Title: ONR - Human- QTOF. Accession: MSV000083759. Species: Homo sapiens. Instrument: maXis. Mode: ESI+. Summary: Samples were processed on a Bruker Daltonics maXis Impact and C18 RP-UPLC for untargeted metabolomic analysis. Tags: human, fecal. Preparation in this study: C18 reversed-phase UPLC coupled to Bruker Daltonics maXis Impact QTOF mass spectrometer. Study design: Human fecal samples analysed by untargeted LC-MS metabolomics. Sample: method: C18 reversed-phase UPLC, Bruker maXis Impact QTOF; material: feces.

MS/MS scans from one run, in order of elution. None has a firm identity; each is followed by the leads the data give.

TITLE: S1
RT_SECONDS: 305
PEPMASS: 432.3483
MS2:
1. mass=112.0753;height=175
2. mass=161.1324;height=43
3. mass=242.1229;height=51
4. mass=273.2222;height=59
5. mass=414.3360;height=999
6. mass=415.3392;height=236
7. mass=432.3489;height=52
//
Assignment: Tentatively CC1CNC2C(C)C3C(CC4C5CCC6CC(O)CCC6(C)C5CCC43C)OC2(O)C1 or a related isomer (C27H45NO3, [M+H]+). Likely class: Steroids and steroid derivatives. Confidence 0.51.
Annotated peaks: 432.3489: precursor | 414.3360: C27H44NO2+ loss of H2O | 273.2222: C19H29O+ | 161.1324: C12H17+ | 112.0753: C6H10NO+
Chance of each structure for C27H45NO3 [M+H]+: CC1CNC2C(C)C3C(CC4C5CCC6CC(O)CCC6(C)C5CCC43C)OC2(O)C1, p=35% | CC1CNC2(CC1O)OC1CC3C4CCC5CC(O)CCC5(C)C4CCC3(C)C1C2C, p=6% | Peimine, CC1CCC2N(C1)CC1C3CC4C(CC(O)C5CC(O)CCC54C)C3CCC1C2(C)O, p=3% | other, p=56%

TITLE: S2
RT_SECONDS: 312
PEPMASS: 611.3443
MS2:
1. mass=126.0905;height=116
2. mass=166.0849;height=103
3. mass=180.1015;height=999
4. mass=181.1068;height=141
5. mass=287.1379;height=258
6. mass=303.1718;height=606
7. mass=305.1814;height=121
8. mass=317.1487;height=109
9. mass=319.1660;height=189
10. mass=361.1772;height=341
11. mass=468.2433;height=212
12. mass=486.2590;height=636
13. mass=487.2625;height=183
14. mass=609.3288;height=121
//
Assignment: C33H47N4O7+; most likely C33H46N4O7 as [M+H]+. No structure assigned. Likely class: Tetrapyrroles and derivatives. Confidence 0.85.
Annotated peaks: 486.2590: C26H36N3O6+ | 468.2433: C30H32N2O3+• | 361.1772: C19H25N2O5+ | 319.1660: C17H23N2O4+ | 317.1487: C17H21N2O4+ | 305.1814: C12H25N4O5+ | 303.1718: C17H23N2O3+ | 287.1379: C13H21NO6+• | 180.1015: C10H14NO2+ | 166.0849: C7H10N4O+•

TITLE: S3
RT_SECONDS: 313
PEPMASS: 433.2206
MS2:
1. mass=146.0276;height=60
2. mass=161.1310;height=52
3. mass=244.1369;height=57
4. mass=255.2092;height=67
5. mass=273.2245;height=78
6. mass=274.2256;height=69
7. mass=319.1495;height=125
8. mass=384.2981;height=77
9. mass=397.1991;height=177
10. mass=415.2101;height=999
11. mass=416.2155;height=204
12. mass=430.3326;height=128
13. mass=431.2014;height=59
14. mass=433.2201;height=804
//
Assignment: Mass differences fit H2O to 415.2101, 2 H2O to 397.1991. No formula scored well. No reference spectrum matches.

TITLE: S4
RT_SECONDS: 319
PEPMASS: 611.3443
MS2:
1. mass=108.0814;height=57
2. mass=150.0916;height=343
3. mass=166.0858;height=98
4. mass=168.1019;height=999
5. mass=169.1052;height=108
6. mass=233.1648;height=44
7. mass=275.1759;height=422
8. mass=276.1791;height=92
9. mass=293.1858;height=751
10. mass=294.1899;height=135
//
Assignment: Best ion formula, uncertain: C33H47N4O7+. Likely class: Tetrapyrroles and derivatives. Confidence 0.85.
Annotated peaks: 293.1858: C16H25N2O3+ | 275.1759: C16H23N2O2+ | 233.1648: C14H21N2O+ | 168.1019: C9H14NO2+ | 166.0858: C9H12NO2+ | 150.0916: C9H12NO+ | 108.0814: C7H10N+

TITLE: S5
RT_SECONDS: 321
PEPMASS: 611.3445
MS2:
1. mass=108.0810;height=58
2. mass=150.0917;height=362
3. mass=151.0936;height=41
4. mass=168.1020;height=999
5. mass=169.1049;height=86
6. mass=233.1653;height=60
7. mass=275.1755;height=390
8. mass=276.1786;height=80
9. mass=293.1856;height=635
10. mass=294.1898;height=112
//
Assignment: Best ion formula, uncertain: C33H47N4O7+. Likely class: Tetrapyrroles and derivatives. A better scan would help confirm this. Confidence 0.89.
Annotated peaks: 293.1856: C16H25N2O3+ | 275.1755: C16H23N2O2+ | 233.1653: C14H21N2O+ | 168.1020: C9H14NO2+ | 150.0917: C9H12NO+ | 108.0810: C7H10N+

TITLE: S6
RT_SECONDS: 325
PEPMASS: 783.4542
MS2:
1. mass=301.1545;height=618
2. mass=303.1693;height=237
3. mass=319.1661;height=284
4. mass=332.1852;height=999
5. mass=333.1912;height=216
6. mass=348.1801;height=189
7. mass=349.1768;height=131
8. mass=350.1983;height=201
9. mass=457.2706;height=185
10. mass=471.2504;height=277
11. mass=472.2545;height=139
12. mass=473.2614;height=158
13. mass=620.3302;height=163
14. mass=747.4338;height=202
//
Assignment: Mass differences fit 2 H2O to 747.4338. No formula scored well. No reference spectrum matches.

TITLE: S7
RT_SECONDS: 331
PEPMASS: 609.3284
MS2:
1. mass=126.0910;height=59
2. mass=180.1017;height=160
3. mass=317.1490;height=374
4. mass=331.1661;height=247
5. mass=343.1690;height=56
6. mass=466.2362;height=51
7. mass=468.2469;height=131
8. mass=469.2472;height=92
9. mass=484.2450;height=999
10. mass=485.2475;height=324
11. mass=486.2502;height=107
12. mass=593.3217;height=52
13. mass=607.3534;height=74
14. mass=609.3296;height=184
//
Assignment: C33H45N4O7+; most likely C33H44N4O7 as [M+H]+. No structure assigned. A better scan would help confirm this. Confidence 0.80.
Annotated peaks: 609.3296: precursor | 484.2450: C26H34N3O6+ | 343.1690: C24H23O2+ | 331.1661: C18H23N2O4+ | 317.1490: C17H21N2O4+ | 180.1017: C10H14NO2+ | 126.0910: C7H12NO+

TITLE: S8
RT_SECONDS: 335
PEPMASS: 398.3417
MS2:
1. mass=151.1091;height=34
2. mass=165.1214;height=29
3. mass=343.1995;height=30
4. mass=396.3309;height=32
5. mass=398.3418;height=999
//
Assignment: Best ion formula, uncertain: C27H44NO+.

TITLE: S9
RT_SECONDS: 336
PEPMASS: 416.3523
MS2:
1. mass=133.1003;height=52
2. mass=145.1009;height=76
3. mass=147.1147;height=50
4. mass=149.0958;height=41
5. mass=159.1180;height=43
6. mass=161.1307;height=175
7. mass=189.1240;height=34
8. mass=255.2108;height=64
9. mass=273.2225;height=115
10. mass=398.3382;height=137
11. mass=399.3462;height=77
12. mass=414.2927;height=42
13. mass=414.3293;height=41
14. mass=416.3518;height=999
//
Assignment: The ion is C27H46NO2+. A better scan would help confirm this.

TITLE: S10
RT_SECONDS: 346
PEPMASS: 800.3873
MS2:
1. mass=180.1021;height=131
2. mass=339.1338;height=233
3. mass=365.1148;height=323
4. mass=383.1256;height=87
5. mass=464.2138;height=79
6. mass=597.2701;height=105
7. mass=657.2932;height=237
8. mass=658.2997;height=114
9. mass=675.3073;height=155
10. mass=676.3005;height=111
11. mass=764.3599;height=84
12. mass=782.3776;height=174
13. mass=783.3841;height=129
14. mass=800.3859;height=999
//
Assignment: Mass differences fit H2O to 782.3776. No formula scored well. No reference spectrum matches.

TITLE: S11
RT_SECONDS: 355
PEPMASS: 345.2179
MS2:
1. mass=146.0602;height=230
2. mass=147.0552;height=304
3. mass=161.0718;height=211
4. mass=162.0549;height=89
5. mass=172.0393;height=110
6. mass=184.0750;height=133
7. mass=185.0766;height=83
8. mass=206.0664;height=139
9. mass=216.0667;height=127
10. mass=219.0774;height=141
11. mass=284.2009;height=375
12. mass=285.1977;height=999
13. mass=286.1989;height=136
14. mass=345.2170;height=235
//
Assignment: C20H29N2O3+; most likely C20H28N2O3 as [M+H]+. No structure assigned. Confidence 0.83.
Annotated peaks: 345.2170: precursor | 285.1977: C18H25N2O+ loss of C2H4O2 | 284.2009: C19H26NO+ loss of CH3NO2 | 219.0774: C11H11N2O3+ | 216.0667: C12H10NO3+ | 184.0750: C12H10NO+ | 172.0393: C10H6NO2+ | 162.0549: C9H8NO2+ | 161.0718: C9H9N2O+ | 147.0552: C8H7N2O+ | 146.0602: C9H8NO+

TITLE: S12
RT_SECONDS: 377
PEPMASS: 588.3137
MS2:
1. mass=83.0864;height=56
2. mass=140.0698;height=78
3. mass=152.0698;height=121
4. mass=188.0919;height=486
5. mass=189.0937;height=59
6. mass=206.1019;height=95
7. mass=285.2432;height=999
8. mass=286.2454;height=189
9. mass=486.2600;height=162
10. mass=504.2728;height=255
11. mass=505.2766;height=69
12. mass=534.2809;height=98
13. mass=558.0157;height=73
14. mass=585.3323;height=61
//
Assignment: Best ion formula, uncertain: C25H51NO12P+. Likely class: Glycerophospholipids. Confidence 0.70.
Annotated peaks: 504.2728: C24H43NO8P+ loss of CH8O4 | 285.2432: C17H33O3+ | 206.1019: C8H16NO5+ | 188.0919: C8H14NO4+ | 152.0698: C8H10NO2+ | 140.0698: C7H10NO2+ | 83.0864: C6H11+

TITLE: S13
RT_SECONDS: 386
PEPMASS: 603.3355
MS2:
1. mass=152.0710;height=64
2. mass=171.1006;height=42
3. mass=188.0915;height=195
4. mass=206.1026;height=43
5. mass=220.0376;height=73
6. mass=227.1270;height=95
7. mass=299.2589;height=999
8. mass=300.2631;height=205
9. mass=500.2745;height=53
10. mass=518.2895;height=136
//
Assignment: Best ion formula, uncertain: C30H51O12+.
Annotated peaks: 518.2895: C29H42O8+• | 299.2589: C18H35O3+ | 227.1270: C12H19O4+

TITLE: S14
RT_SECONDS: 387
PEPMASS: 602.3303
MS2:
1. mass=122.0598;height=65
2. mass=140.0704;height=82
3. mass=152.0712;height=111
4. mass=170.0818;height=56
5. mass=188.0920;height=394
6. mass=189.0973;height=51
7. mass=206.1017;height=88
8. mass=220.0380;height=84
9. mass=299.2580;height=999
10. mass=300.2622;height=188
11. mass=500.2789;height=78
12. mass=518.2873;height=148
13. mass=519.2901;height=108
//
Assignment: Fragments with one fitting formula: 170.0818 C8H12NO3+, 152.0712 C8H10NO2+. No formula scored well. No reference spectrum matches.

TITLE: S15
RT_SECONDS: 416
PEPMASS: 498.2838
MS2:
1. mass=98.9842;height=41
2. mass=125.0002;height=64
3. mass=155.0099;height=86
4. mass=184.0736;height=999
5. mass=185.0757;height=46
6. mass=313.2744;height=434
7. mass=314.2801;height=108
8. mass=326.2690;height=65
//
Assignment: Tentatively the lipid LPS 16:0 (C22H44NO9P, [M+H]+). Confidence 0.55.
Annotated peaks: 326.2690: C19H36NO3+ | 313.2744: C19H37O3+ | 184.0736: C5H15NO4P+ | 155.0099: C3H8O5P+ | 125.0002: C2H6O4P+ | 98.9842: H4O4P+

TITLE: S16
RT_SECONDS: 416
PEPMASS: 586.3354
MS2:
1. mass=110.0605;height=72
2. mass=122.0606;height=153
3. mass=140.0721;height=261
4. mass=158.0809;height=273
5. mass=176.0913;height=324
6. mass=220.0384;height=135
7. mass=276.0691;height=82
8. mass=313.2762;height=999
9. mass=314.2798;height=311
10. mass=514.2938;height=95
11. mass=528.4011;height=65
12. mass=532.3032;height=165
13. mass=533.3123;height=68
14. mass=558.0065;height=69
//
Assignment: Best ion formula, uncertain: C26H53NO11P+. Confidence 0.72.
Annotated peaks: 532.3032: C26H47NO8P+ loss of 3 H2O | 514.2938: C26H45NO7P+ loss of H8O4 | 313.2762: C22H35N+• | 176.0913: C7H14NO4+ | 158.0809: C7H12NO3+ | 122.0606: C7H8NO+ | 110.0605: C6H8NO+

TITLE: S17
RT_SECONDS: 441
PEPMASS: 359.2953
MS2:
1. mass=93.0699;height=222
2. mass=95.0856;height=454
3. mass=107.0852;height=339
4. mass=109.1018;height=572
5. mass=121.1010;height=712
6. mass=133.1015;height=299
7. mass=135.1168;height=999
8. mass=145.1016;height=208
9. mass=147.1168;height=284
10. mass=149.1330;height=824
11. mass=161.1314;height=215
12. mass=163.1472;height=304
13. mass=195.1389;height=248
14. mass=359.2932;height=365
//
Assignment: [M+H-H2O]+ of C24H40O3; best candidate, uncertain: Lithocholic acid, CC(CCC(=O)O)C1CCC2C3CCC4CC(O)CCC4(C)C3CCC12C. Likely class: Steroids and steroid derivatives. Confidence 0.59.
Annotated peaks: 359.2932: precursor | 195.1389: C12H19O2+ | 149.1330: C11H17+ | 147.1168: C11H15+ | 145.1016: C11H13+ | 135.1168: C10H15+ | 133.1015: C10H13+ | 121.1010: C9H13+ | 109.1018: C8H13+ | 107.0852: C8H11+ | 95.0856: C7H11+ | 93.0699: C7H9+
Chance of each structure for C24H40O3 [M+H-H2O]+: Lithocholic acid, CC(CCC(=O)O)C1CCC2C3CCC4CC(O)CCC4(C)C3CCC12C, p=59% | CC(CCC(=O)O)C1CCC2C3CCC4CCCC(O)C4(C)C3CCC12C, p=4% | 7alpha-Hydroxy-5beta-cholan-24-oic Acid, CC(CCC(=O)O)C1CCC2C3C(O)CC4CCCCC4(C)C3CCC12C, p=3% | other, p=34%

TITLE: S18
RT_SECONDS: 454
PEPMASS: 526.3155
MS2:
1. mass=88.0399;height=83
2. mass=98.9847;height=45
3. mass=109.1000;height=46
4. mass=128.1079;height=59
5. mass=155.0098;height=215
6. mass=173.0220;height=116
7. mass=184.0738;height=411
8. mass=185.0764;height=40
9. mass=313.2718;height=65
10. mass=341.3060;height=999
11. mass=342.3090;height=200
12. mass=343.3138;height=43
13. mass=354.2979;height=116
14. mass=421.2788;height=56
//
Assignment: Tentatively the lipid LPS 18:0 (C24H48NO9P, [M+H]+). Confidence 0.55.
Annotated peaks: 341.3060: C21H41O3+ | 184.0738: C5H15NO4P+ | 173.0220: C3H10O6P+ | 155.0098: C3H8O5P+ | 128.1079: C7H14NO+ | 98.9847: H4O4P+ | 88.0399: C3H6NO2+

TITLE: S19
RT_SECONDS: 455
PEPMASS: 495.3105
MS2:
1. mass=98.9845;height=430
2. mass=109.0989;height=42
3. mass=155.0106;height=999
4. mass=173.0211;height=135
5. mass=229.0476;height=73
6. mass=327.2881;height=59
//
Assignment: C24H48O8P+; most likely C24H47O8P as [M+H]+. No structure assigned. Likely class: Glycerophospholipids. Confidence 0.96.
Annotated peaks: 229.0476: C6H14O7P+ | 173.0211: C3H10O6P+ | 155.0106: C3H8O5P+ | 98.9845: H4O4P+

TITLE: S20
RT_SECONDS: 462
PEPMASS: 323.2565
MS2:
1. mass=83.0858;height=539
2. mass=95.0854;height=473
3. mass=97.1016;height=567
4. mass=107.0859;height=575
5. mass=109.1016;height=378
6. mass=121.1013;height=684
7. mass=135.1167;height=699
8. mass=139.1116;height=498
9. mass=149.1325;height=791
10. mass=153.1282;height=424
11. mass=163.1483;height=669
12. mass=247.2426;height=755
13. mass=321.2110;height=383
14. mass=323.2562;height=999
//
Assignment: Best ion formula, uncertain: C18H36NaO3+. Confidence 0.75.
Annotated peaks: 323.2562: precursor | 247.2426: C18H31+ loss of H5NaO3 | 163.1483: C12H19+ | 153.1282: C10H17O+ | 149.1325: C11H17+ | 139.1116: C9H15O+ | 135.1167: C10H15+ | 121.1013: C9H13+ | 109.1016: C8H13+ | 107.0859: C8H11+ | 97.1016: C7H13+ | 95.0854: C7H11+ | 83.0858: C6H11+
Chance of each structure for C18H36O3 [M+Na]+: 18-hydroxyoctadecanoic acid, O=C(O)CCCCCCCCCCCCCCCCCO, p=24% | 10(S)-Hydroxyoctadecanoic acid, CCCCCCCCC(O)CCCCCCCCC(=O)O, p=11% | 9-hydroxy-octadecanoate, CCCCCCCCCC(O)CCCCCCCC(=O)O, p=4% | 11-Hydroxystearic acid, CCCCCCCC(O)CCCCCCCCCC(=O)O, p=4% | other, p=57%

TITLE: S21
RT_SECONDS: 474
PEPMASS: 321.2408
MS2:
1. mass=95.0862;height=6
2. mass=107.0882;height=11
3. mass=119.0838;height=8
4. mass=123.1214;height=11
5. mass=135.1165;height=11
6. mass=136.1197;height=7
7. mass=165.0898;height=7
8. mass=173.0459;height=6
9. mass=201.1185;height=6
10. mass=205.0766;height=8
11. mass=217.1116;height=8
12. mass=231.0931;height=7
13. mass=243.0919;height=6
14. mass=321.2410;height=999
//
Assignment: The ion is C18H34NaO3+. Another ion of the same compound would help confirm this.

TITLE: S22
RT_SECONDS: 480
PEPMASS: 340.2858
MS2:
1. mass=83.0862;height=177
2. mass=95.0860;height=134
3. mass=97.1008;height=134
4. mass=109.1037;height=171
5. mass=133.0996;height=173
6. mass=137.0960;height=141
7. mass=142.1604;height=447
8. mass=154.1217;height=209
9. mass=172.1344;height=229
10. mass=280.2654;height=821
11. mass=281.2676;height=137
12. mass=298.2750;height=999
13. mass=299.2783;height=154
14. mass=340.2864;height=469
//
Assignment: The ion is C20H38NO3+. A better scan would help confirm this.

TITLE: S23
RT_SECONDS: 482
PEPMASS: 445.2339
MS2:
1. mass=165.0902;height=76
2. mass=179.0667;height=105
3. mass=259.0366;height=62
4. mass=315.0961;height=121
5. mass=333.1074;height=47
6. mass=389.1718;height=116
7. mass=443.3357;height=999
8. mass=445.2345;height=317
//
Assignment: Best ion formula, uncertain: C20H39NaO7P+. Some main peaks are unassigned, so the spectrum may be mixed.

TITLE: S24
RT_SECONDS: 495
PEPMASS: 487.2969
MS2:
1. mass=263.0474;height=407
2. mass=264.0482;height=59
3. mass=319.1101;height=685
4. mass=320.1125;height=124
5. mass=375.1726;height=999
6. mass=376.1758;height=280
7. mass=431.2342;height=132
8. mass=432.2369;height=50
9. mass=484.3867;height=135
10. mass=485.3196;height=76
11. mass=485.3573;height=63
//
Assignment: [M+H]+ of C29H43O4P; best candidate, uncertain: CC(C)(C)c1cc2c(c(C(C)(C)C)c1)OP(=O)(O)Oc1c(cc(C(C)(C)C)cc1C(C)(C)C)C2. A better scan would help confirm this. Confidence 0.53.
Annotated peaks: 431.2342: C25H36O4P+ loss of C4H8 | 375.1726: C21H28O4P+ | 319.1101: C17H20O4P+ | 263.0474: C13H12O4P+
Chance of each structure for C29H43O4P [M+H]+: CC(C)(C)c1cc2c(c(C(C)(C)C)c1)OP(=O)(O)Oc1c(cc(C(C)(C)C)cc1C(C)(C)C)C2, p=53% | other, p=47%

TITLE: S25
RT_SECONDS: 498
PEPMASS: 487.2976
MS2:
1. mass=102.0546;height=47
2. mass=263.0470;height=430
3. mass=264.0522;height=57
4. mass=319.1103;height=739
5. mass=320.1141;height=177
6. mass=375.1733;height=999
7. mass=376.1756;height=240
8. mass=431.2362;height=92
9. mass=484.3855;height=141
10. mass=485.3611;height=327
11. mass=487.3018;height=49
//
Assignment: [M+H]+ of C29H43O4P; best candidate, uncertain: CC(C)(C)c1cc2c(c(C(C)(C)C)c1)OP(=O)(O)Oc1c(cc(C(C)(C)C)cc1C(C)(C)C)C2. Confidence 0.56.
Annotated peaks: 487.3018: precursor | 431.2362: C25H36O4P+ loss of C4H8 | 375.1733: C21H28O4P+ | 319.1103: C17H20O4P+ | 263.0470: C13H12O4P+
Chance of each structure for C29H43O4P [M+H]+: CC(C)(C)c1cc2c(c(C(C)(C)C)c1)OP(=O)(O)Oc1c(cc(C(C)(C)C)cc1C(C)(C)C)C2, p=56% | other, p=44%

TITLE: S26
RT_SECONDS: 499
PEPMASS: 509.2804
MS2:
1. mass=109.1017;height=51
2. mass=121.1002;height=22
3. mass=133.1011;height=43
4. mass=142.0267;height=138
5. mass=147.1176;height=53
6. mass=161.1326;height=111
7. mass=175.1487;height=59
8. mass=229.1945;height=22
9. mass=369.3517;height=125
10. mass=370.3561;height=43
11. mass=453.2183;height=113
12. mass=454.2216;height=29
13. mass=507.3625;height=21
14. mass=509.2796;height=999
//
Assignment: Best ion formula, uncertain: C29H43NaO4P+. Another ion of the same compound would help confirm this. Confidence 0.83.
Annotated peaks: 509.2796: precursor | 453.2183: C25H35NaO4P+ loss of C4H8 | 229.1945: C17H25+ | 175.1487: C13H19+ | 161.1326: C12H17+ | 147.1176: C11H15+ | 133.1011: C10H13+ | 109.1017: C8H13+

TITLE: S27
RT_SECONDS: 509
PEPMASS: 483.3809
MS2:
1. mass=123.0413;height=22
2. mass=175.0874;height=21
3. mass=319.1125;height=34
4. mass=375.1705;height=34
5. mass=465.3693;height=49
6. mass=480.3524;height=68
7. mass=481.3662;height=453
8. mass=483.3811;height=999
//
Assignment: The ion is C30H52NaO3+. A better scan would help confirm this.

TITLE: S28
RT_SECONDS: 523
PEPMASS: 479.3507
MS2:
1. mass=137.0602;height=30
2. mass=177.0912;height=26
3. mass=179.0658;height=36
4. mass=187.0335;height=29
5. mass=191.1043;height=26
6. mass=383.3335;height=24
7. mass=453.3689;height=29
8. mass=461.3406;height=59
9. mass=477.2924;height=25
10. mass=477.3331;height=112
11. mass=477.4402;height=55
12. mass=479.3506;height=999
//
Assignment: Best ion formula, uncertain: C30H48NaO3+. Another ion of the same compound would help confirm this.

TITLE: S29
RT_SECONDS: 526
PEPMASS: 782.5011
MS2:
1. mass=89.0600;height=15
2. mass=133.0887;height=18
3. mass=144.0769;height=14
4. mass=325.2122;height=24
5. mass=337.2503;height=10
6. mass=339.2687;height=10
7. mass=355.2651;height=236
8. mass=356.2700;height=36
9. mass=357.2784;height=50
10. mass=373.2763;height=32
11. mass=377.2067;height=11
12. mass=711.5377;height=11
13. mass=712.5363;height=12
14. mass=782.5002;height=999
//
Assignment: Fragments with one fitting formula: 144.0769 C5H10N3O2+, 89.0600 C4H9O2+. No formula scored well. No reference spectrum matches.
